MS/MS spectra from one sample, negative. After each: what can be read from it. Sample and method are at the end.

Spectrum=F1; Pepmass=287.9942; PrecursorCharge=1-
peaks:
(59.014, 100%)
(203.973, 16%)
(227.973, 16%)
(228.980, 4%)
Neutral losses: C2H4O2 to 227.973. Candidate ion formulas, none certain: C8H8N3O5P2- (91% of fragment height). The first would be C8H9N3O5P2 as [M-H]-. Under C8H8N3O5P2-: assigned ions: 227.973 C6H4N3O3P2-, 203.973 C4H4N3O3P2-, 59.014 C2H3O2-. Elutes at 19.3 min. Collision energy 30.

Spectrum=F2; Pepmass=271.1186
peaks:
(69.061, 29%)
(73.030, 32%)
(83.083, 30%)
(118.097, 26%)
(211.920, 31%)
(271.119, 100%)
Best ion formula, uncertain: C13H19O6-. A better scan would help confirm this. The spectrum may be mixed. Elutes at 19.3 min. Collision energy 30.

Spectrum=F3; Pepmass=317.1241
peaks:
(59.014, 100%) <C2H3O2->
(76.972, 14%)
(87.009, 28%) <C3H3O3->
(91.055, 15%) <C7H7->
(99.045, 47%) <C5H7O2->
(235.974, 20%)
(282.155, 13%)
(284.872, 14%)
The ion is C14H21O8-. A better scan would help confirm this. The spectrum may be mixed. Elutes at 19.3 min. Collision energy 30.

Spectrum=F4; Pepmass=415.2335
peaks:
(59.014, 100%) <C2H3O2->
(338.141, 13%)
(338.359, 16%)
(415.234, 25%) <C21H35O8- precursor>
Best ion formula, uncertain: C21H35O8-. The spectrum may be mixed. Elutes at 19.2 min. Collision energy 30.

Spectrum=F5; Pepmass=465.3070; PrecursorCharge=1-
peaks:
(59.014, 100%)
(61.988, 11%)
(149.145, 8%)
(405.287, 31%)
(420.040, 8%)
Neutral losses: C2H4O2 to 405.287. Candidate ion formulas, none certain: C23H45O9- (64% of fragment height); C24H41N4O5- (77% of fragment height). Under C23H45O9-: main product ions: 405.287 C21H41O7-, 59.014 C2H3O2-. Elutes at 19.3 min. Collision energy 30.

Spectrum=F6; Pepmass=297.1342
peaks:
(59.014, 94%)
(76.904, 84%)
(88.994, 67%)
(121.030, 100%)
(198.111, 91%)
The ion is C15H21O6-. A better scan would help confirm this. The spectrum may be mixed. Elutes at 19.3 min. Collision energy 30.

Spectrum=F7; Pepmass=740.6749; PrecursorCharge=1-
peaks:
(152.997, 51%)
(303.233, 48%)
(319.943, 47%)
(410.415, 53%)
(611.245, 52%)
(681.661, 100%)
Best ion formula, uncertain: C45H90NO6-. A better scan would help confirm this. Elutes at 19.3 min. Collision energy 30.

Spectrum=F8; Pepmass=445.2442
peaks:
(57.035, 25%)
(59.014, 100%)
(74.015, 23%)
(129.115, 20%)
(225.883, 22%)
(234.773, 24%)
Candidate ion formulas, none certain: C22H37O9- (44% of fragment height). Under C22H37O9-: fragment formulas: 59.014 C2H3O2-, 57.035 C3H5O-. The spectrum may be mixed. Elutes at 19.2 min. Collision energy 30.

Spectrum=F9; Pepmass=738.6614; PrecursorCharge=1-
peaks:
(126.085, 5%)
(153.849, 6%)
(215.898, 5%)
(596.864, 5%)
(678.642, 100%) <C43H84NO4- (loss of C2H4O2)>
(679.639, 9%)
(720.638, 6%)
Tentatively the lipid Cer 43:1;O3 (C43H85NO4, [M+CH3COO]-). Elutes at 19.3 min. Collision energy 30.

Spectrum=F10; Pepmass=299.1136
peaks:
(59.014, 100%) <C2H3O2->
(87.009, 29%) <C3H3O3->
(217.003, 92%)
(281.179, 26%)
Best ion formula, uncertain: C14H19O7-. A better scan would help confirm this. The spectrum may be mixed. Elutes at 19.2 min. Collision energy 30.

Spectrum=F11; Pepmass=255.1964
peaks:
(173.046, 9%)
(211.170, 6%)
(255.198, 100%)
Best ion formula, uncertain: C15H27O3-. A better scan would help confirm this. The spectrum may be mixed. Elutes at 19.3 min. Collision energy 30.

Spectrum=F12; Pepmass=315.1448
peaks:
(59.014, 100%) <C2H3O2->
(64.943, 17%)
(87.009, 25%) <C3H3O3->
(91.022, 48%)
(96.071, 16%)
(315.144, 28%) <C15H23O7- precursor>
Best ion formula, uncertain: C15H23O7-. A better scan would help confirm this. Elutes at 19.3 min. Collision energy 30.

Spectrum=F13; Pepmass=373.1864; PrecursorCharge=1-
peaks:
(59.014, 100%) <C2H3O2->
(61.988, 34%)
(87.009, 22%) <C3H3O3->
(99.982, 20%)
(113.061, 28%) <C6H9O2->
(162.857, 19%)
(200.922, 22%)
(207.207, 23%)
The ion is C18H29O8-. A better scan would help confirm this. Elutes at 19.3 min. Collision energy 30.

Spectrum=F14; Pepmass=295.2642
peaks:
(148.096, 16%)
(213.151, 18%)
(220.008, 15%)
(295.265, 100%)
Best ion formula, uncertain: C19H35O2-. Possibly formed in the source. The spectrum may be mixed. Elutes at 19.3 min. Collision energy 30.

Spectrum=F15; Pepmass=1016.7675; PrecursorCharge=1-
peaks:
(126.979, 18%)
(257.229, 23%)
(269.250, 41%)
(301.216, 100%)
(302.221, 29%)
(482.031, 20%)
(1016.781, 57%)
C60H107NO9P-; most likely C60H108NO9P as [M-H]-. No structure assigned. Elutes at 19.2 min. Collision energy 30.

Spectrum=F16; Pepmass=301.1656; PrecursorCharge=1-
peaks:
(59.014, 100%) <C2H3O2->
(87.008, 37%) <C3H3O3->
(90.037, 31%)
(121.030, 93%) <C7H5O2- (loss of C8H20O4)>
(122.086, 30%)
(126.163, 27%)
(157.072, 33%)
(301.167, 42%) <C15H25O6- precursor>
Best ion formula, uncertain: C15H25O6-. The spectrum may be mixed. Elutes at 19.3 min. Collision energy 30.

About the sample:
Acquired on: Thermo Orbitrap ID-X Tribrid
Sample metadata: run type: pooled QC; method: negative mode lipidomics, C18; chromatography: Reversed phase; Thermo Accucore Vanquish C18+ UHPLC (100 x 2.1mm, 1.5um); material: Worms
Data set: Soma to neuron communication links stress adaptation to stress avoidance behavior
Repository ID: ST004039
